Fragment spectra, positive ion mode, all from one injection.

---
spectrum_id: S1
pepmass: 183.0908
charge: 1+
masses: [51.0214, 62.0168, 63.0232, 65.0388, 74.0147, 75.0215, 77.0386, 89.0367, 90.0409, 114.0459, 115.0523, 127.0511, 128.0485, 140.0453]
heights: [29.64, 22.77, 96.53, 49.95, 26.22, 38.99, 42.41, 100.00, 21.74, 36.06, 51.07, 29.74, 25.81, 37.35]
Tentatively Harman, Cc1nccc2c1[nH]c1ccccc12 (C12H10N2, [M+H]+). Confidence 0.53. Elutes at 71 s.
Peak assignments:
128.0485: C9H6N+ (C3H5N lost)
115.0523: C9H7+ (C3H4N2 lost)
89.0367: C7H5+ (C5H6N2 lost)
77.0386: C6H5+
65.0388: C5H5+
63.0232: C5H3+
51.0214: C4H3+
Possible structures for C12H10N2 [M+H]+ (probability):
Harman, Cc1nccc2c1[nH]c1ccccc12 (53%)
Marinoquinoline A, Cc1nc2ccccc2c2cc[nH]c12 (3%)
not listed (44%)

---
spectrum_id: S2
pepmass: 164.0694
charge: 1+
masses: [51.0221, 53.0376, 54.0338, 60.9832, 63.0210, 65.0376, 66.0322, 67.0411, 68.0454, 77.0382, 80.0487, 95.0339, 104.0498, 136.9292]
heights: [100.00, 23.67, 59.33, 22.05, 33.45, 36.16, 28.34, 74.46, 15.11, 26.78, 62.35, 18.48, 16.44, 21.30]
Likely formula C9H9NO2 ([M+H]+, ion C9H10NO2+). Confidence 0.83. Elutes at 72 s.
Peak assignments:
104.0498: C7H6N+ (C2H4O2 lost)
80.0487: C5H6N+ (C4H4O2 lost)
77.0382: C6H5+ (C3H5NO2 lost)
66.0322: C4H4N+ (C5H6O2 lost)
65.0376: C5H5+ (C4H5NO2 lost)
54.0338: C3H4N+
53.0376: C4H5+
51.0221: C4H3+
Possible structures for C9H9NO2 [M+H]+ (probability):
4-ethynyl-5-(hydroxymethyl)-2-methylpyridin-3-ol, C#Cc1c(CO)cnc(C)c1O (19%)
5-ethynyl-4-(hydroxymethyl)-2-methylpyridin-3-ol, C#Cc1cnc(C)c(O)c1CO (14%)
2-(3-hydroxyprop-1-ynyl)-6-methylpyridin-3-ol, Cc1ccc(O)c(C#CCO)n1 (7%)
not listed (60%)

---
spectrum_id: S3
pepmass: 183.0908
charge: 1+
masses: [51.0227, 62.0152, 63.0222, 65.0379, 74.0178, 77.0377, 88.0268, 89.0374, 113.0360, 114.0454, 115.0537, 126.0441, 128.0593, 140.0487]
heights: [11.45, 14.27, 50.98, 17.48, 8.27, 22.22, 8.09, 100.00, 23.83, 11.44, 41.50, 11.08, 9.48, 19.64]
Tentatively Harman, Cc1nccc2c1[nH]c1ccccc12 (C12H10N2, [M+H]+). Confidence 0.53. Elutes at 72 s.
Peak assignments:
140.0487: C10H6N+ (C2H5N lost)
115.0537: C9H7+ (C3H4N2 lost)
89.0374: C7H5+ (C5H6N2 lost)
77.0377: C6H5+
65.0379: C5H5+
63.0222: C5H3+
51.0227: C4H3+
Possible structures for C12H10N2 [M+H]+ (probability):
Harman, Cc1nccc2c1[nH]c1ccccc12 (53%)
Marinoquinoline A, Cc1nc2ccccc2c2cc[nH]c12 (3%)
not listed (44%)

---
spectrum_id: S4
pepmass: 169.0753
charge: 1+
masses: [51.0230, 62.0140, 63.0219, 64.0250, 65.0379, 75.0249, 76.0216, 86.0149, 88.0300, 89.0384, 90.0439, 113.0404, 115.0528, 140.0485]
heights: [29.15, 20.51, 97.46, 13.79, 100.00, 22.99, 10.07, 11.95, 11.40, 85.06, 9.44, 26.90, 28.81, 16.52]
Tentatively Norharman, c1ccc2c(c1)[nH]c1cnccc12 (C11H8N2, [M+H]+). Confidence 0.53. Elutes at 72 s.
Peak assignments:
140.0485: C10H6N+ (CH3N lost)
115.0528: C9H7+ (C2H2N2 lost)
89.0384: C7H5+ (C4H4N2 lost)
65.0379: C5H5+
63.0219: C5H3+
51.0230: C4H3+
Possible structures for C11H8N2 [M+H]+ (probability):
Norharman, c1ccc2c(c1)[nH]c1cnccc12 (53%)
C1=Cc2c[nH]c3cccc(c23)C=N1 (4%)
not listed (43%)

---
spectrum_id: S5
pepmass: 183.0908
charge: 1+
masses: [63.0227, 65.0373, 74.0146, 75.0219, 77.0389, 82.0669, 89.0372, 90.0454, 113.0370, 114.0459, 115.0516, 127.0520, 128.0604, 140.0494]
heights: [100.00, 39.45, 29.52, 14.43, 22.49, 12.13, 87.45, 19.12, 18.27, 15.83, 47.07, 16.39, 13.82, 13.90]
Tentatively Harman, Cc1nccc2c1[nH]c1ccccc12 (C12H10N2, [M+H]+). Confidence 0.53. Elutes at 73 s.
Peak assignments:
140.0494: C10H6N+ (C2H5N lost)
113.0370: C9H5+ (C3H6N2 lost)
89.0372: C7H5+ (C5H6N2 lost)
77.0389: C6H5+
65.0373: C5H5+
63.0227: C5H3+
Possible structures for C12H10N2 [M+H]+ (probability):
Harman, Cc1nccc2c1[nH]c1ccccc12 (53%)
Marinoquinoline A, Cc1nc2ccccc2c2cc[nH]c12 (3%)
not listed (44%)

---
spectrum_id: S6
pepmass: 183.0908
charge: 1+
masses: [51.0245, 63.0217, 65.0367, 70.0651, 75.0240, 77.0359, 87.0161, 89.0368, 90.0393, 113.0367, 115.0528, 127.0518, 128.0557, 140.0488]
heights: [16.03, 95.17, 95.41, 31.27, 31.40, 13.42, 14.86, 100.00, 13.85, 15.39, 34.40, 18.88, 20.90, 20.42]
Tentatively Harman, Cc1nccc2c1[nH]c1ccccc12 (C12H10N2, [M+H]+). Confidence 0.51. Elutes at 73 s.
Peak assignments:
140.0488: C10H6N+ (C2H5N lost)
115.0528: C9H7+ (C3H4N2 lost)
113.0367: C9H5+ (C3H6N2 lost)
89.0368: C7H5+ (C5H6N2 lost)
65.0367: C5H5+
63.0217: C5H3+
Possible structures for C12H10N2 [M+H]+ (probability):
Harman, Cc1nccc2c1[nH]c1ccccc12 (51%)
Marinoquinoline A, Cc1nc2ccccc2c2cc[nH]c12 (3%)
not listed (46%)

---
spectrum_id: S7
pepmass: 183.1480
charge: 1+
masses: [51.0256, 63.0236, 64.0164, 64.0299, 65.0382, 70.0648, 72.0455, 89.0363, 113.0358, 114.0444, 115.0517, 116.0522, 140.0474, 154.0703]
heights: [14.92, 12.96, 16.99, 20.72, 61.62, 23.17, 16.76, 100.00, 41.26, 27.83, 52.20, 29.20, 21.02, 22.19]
Ion formula probably C10H19N2O+. A better scan would help confirm this. Some main peaks are unassigned, so the spectrum may be mixed. Elutes at 74 s.

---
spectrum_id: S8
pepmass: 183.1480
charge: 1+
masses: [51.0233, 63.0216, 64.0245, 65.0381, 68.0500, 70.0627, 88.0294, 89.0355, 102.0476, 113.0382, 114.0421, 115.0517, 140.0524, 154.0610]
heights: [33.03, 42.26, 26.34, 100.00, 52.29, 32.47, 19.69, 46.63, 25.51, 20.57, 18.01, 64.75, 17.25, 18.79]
Ion formula probably C10H19N2O+. A better scan would help confirm this. Some main peaks are unassigned, so the spectrum may be mixed. Elutes at 74 s.

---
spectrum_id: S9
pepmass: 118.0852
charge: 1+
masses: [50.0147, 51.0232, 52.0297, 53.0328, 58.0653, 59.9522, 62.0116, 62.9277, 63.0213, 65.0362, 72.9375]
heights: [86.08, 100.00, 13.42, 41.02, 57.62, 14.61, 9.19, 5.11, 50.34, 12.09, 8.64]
Ion formula probably C5H12NO2+. Confidence 0.67. Elutes at 79 s.
Peak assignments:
58.0653: C3H8N+ (C2H4O2 lost)
51.0232: C4H3+ (CH9NO2 lost)

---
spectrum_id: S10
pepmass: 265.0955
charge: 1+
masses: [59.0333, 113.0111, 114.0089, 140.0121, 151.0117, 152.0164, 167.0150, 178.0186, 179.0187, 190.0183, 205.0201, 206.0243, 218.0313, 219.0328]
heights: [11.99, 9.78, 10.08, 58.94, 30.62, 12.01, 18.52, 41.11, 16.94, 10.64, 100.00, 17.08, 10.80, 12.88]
Ion formula probably C16H13N2O2+. A better scan would help confirm this. Some main peaks are unassigned, so the spectrum may be mixed. Elutes at 79 s.

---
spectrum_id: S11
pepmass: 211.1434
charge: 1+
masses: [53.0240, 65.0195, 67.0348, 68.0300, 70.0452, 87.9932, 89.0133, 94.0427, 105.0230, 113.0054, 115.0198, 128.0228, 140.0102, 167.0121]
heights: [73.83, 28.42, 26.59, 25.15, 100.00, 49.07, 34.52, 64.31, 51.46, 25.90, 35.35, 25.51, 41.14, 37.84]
Ion formula probably C11H19N2O2+. A better scan would help confirm this. Some main peaks are unassigned, so the spectrum may be mixed. Elutes at 80 s.

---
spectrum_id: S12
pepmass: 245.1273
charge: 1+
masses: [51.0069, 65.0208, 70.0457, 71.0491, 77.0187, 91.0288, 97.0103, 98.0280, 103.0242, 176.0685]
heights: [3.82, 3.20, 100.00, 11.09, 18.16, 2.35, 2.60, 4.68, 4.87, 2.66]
Ion formula probably C14H17N2O2+. A better scan would help confirm this. Some main peaks are unassigned, so the spectrum may be mixed. Elutes at 80 s.

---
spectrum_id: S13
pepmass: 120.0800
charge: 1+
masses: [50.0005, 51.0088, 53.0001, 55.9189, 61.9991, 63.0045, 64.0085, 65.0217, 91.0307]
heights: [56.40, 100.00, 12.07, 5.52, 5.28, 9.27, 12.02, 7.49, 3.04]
Ion formula C8H10N+; adduct and structure open. A better scan would help confirm this. Confidence 0.90. Elutes at 80 s.

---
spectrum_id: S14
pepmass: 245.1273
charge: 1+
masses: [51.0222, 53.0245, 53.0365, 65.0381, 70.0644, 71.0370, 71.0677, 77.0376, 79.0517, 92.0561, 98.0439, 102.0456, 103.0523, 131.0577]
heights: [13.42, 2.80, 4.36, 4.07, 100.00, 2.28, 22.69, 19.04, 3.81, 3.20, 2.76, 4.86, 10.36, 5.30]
Tentatively cyclo(L-Phe-D-Pro), O=C1NC(Cc2ccccc2)C(=O)N2CCCC12 or a related isomer (C14H16N2O2, [M+H]+). Confidence 0.69. Elutes at 81 s.
Peak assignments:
103.0523: C8H7+
77.0376: C6H5+
70.0644: C4H8N+
65.0381: C5H5+
51.0222: C4H3+
Possible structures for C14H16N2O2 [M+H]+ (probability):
cyclo(L-Phe-D-Pro), O=C1NC(Cc2ccccc2)C(=O)N2CCCC12 (69%)
not listed (31%)

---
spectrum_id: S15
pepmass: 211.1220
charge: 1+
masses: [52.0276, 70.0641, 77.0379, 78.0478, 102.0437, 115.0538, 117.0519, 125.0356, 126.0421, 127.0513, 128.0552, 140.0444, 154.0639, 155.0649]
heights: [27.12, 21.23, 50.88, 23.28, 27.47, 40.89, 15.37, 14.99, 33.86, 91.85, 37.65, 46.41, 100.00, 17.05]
Ion formula probably C14H15N2+. A better scan would help confirm this. Some main peaks are unassigned, so the spectrum may be mixed. Elutes at 85 s.

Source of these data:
Sample origin: Antarctic bacteria
Mass spectrometer: Agilent QTOF
Medium: M2
Treatment: lipopolysaccharide (LPS)
Title: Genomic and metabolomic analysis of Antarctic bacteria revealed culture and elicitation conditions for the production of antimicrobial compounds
